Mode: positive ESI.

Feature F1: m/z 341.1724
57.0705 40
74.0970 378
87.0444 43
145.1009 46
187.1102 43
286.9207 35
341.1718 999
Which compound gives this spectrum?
The ion is C19H26NaO4+. Another ion of the same compound would help confirm this. Eluted at 5.4 min.

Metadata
Source given for the study: environmental samples
Acquired on: Q Exactive HF
Study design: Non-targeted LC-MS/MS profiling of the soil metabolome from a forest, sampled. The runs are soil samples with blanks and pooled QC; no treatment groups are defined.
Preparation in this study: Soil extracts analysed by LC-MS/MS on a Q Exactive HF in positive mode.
Sample: setting: forest; material: forest soil; method: positive mode LC-MS/MS, Q Exactive HF
Data set: Tuebingen Forest Soil Meta-Metabolome
Repository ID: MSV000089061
